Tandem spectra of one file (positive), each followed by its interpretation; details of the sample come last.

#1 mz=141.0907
97.0640|10000 C6H9O+, 100.0347|738, 108.0322|646, 109.0436|1273, 117.0382|1346, 118.0425|646, 120.1569|701, 124.0441|738, 125.0939|1015, 141.0898|3984 C8H13O2+ precursor
Composition C8H13O2+; not identified further. This scan alone may not settle the call. RT = 1.0 min

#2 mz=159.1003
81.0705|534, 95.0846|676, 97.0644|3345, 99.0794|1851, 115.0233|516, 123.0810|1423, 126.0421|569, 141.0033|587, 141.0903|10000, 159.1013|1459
Mass differences fit H2O to 141.0903, C2H4O2 to 99.0794. By mass alone: 141.0903 C8H13O2+, 97.0644 C6H9O+, 95.0846 C7H11+. RT = 1.1 min

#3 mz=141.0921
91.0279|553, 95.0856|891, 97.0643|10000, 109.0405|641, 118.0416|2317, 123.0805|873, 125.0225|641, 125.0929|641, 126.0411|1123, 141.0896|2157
By mass alone: 123.0805 C8H11O+, 97.0643 C6H9O+, 95.0856 C7H11+. RT = 1.0 min

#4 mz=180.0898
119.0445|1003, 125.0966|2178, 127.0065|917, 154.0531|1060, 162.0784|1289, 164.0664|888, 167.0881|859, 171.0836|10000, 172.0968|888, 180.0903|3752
Mass differences fit H2O to 162.0784. RT = 0.8 min

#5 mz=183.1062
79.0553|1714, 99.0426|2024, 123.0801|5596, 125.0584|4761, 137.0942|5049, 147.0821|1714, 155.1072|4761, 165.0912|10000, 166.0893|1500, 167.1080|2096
Not annotated. RT = 1.5 min

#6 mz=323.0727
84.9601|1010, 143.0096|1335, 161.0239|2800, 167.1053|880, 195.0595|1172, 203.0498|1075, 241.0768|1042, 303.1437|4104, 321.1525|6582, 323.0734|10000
Mass differences fit C6H12O6 to 143.0096. RT = 1.3 min

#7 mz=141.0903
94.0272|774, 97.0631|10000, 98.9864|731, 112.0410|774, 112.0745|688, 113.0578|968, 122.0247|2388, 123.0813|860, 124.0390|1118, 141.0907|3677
Tentative composition C8H13O2+. This scan alone may not settle the call. Some main peaks are unassigned, so the spectrum may be mixed. RT = 0.6 min

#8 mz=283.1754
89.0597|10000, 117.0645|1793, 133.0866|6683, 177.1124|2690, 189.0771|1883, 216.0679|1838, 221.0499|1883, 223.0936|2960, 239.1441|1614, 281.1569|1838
[M+H]+ of C12H26O7; best candidate, uncertain: Hexaethylene glycol, OCCOCCOCCOCCOCCOCCO. RT = 1.5 min

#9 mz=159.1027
81.0694|959 C6H9+, 97.0639|5869 C6H9O+, 99.0802|1157 C6H11O+, 106.9880|545, 123.0748|579, 127.0434|430, 132.0790|364, 135.9435|281, 137.9461|298, 141.0906|10000 C8H13O2+
Ion C8H15O3+, likely [M+H]+ of C8H14O3; structure open. RT = 1.0 min

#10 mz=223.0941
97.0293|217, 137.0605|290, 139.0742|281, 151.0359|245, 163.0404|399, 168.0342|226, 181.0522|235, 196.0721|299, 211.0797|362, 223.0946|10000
Tentative composition C10H16NaO4+. RT = 1.2 min

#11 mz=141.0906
81.0678|583, 95.0867|713, 97.0641|10000 C6H9O+, 108.0346|691, 113.9536|583, 122.0216|670, 123.0437|1490, 124.0388|1339, 125.0230|734, 141.0894|3867 C8H13O2+ precursor
Composition C8H13O2+; not identified further. This scan alone may not settle the call. RT = 0.6 min

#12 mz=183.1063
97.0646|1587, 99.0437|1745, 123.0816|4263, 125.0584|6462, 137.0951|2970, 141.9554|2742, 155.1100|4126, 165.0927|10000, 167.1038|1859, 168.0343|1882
Mass differences fit CO to 155.1100. RT = 1.3 min

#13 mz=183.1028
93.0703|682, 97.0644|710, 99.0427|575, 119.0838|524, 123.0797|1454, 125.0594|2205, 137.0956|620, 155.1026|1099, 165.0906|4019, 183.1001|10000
Mass differences fit H2O to 165.0906. By mass alone: 137.0956 C9H13O+, 125.0594 C7H9O2+, 97.0644 C6H9O+, 93.0703 C7H9+. RT = 1.3 min

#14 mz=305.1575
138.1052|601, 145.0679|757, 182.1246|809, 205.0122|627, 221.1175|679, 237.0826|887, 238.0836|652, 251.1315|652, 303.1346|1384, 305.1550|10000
Composition C12H26NaO7+; not identified further. This ion alone may not settle the call. RT = 1.5 min

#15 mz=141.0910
95.0401|605, 97.0649|10000 C6H9O+, 98.9861|1140, 109.0307|861, 116.0378|790, 122.0234|1488, 124.0376|674, 125.0597|651 C7H9O2+, 139.0209|651, 141.0891|6396 C8H13O2+ precursor
Composition C8H13O2+; not identified further. This scan alone may not settle the call. RT = 0.6 min

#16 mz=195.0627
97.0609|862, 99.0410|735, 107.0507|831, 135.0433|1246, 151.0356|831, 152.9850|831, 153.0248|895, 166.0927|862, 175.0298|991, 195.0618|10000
Tentative composition C8H12NaO4+. RT = 1.2 min

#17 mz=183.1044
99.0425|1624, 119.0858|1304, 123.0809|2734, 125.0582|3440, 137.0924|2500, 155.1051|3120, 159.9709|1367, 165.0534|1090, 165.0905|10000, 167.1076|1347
No annotation. RT = 1.3 min

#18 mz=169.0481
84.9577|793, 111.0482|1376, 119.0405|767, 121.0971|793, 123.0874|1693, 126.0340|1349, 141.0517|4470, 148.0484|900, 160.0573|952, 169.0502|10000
Mass differences fit CO to 141.0517. RT = 1.4 min

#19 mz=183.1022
95.0860|715 C7H11+, 99.0428|1674 C5H7O2+, 123.0771|1359, 125.0596|3201 C7H9O2+, 137.0957|1636 C9H13O+, 147.0803|651 C10H11O+, 155.1051|940 C9H15O2+, 165.0903|5151 C10H13O2+, 167.1067|740, 183.1008|10000 C10H15O3+ precursor
Ion C10H15O3+, likely [M+H]+ of C10H14O3; structure open. This scan alone may not settle the call. RT = 1.4 min

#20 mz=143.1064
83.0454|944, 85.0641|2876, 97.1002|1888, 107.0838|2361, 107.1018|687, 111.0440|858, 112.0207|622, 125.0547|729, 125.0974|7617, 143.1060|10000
Composition C8H15O2+; not identified further. This scan alone may not settle the call. RT = 0.8 min

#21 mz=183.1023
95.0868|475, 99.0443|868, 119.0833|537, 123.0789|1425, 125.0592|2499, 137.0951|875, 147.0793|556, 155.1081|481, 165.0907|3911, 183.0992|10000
Mass differences fit H2O to 165.0907, CO to 155.1081. By mass alone: 125.0592 C7H9O2+, 99.0443 C5H7O2+. RT = 1.3 min

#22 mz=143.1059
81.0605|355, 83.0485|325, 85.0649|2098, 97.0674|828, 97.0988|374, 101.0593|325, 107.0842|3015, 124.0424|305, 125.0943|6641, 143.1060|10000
Composition C8H15O2+; not identified further. This scan alone may not settle the call. RT = 0.8 min

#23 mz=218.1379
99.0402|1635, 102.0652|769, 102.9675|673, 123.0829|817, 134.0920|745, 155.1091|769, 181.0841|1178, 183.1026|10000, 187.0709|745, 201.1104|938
Tentative composition C10H20NO4+. RT = 1.3 min

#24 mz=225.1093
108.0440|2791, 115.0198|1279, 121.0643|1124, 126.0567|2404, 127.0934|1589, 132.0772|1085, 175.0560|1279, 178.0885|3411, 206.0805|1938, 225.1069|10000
Unknown. RT = 0.6 min

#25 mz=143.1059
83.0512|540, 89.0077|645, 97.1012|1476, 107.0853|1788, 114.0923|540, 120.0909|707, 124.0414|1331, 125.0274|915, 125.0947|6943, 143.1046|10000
Mass differences fit H2O to 125.0947, 2 H2O to 107.0853, CH2O2 to 97.1012. By mass alone: 97.1012 C7H13+. RT = 0.8 min

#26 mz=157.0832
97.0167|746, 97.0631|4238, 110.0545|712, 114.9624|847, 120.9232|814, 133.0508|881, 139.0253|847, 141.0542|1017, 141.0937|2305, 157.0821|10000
Tentative composition C6H14NaO3+. This ion alone may not settle the call. RT = 0.6 min

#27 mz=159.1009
81.0682|379, 96.0906|312, 97.0647|3252 C6H9O+, 99.0777|339, 123.0814|1016, 135.9948|366, 139.0507|352, 141.0620|325, 141.0902|10000 C8H13O2+, 142.1017|406
Composition C8H15O3+; not identified further. This scan alone may not settle the call. RT = 0.9 min

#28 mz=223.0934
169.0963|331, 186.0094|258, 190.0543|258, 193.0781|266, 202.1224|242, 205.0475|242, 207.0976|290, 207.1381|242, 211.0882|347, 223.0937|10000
Tentative composition C10H16NaO4+. This scan alone may not settle the call. RT = 1.2 min

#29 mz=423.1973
123.0424|339, 139.0357|541 C5H8NaO3+, 221.0746|420, 223.0932|10000 C10H16NaO4+, 224.0978|767, 225.1092|3511 C10H18NaO4+, 226.1126|282, 281.0748|274, 291.0853|2026, 292.0878|412
Tentative composition C20H32NaO8+. This scan alone may not settle the call. RT = 1.4 min

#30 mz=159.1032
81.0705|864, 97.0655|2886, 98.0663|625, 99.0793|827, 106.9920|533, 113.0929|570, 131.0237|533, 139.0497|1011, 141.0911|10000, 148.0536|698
Mass differences fit H2O to 141.0911. By mass alone: 141.0911 C8H13O2+. RT = 1.0 min

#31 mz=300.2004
89.0552|847, 112.9878|657, 133.0862|2817 C6H13O3+, 151.0422|1483, 151.0955|657 C6H15O4+, 179.1089|593, 218.0680|742, 239.0605|699, 247.1924|826, 283.1743|10000 C12H27O7+
[M+NH4]+ of C12H26O7; best candidate, uncertain: Hexaethylene glycol, OCCOCCOCCOCCOCCOCCO. This scan alone may not settle the call. RT = 1.5 min.
Ranked candidates for C12H26O7 [M+NH4]+: Hexaethylene glycol, OCCOCCOCCOCCOCCOCCO: 53%; none of these: 47%

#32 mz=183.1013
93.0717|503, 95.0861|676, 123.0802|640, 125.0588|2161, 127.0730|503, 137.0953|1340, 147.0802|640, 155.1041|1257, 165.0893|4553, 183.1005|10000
Composition C10H15O3+; not identified further. This scan alone may not settle the call. RT = 1.4 min

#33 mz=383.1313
181.0853|3164 C10H13O3+, 183.0989|3726 C8H16NaO3+, 195.0781|897, 221.0786|1204 C10H14NaO4+, 223.0933|7534 C10H16NaO4+, 224.0983|1709, 225.1111|4958 C12H17O4+, 226.1048|1316, 241.1060|924 C12H17O5+, 383.1294|10000 C16H24NaO9+ precursor
Ion C16H24NaO9+, likely [M+Na]+ of C16H24O9; structure open. RT = 1.3 min

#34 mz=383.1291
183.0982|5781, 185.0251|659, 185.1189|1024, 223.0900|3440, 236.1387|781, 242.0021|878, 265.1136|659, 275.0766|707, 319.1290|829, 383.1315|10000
Tentative composition C16H24NaO9+. This scan alone may not settle the call. RT = 1.5 min
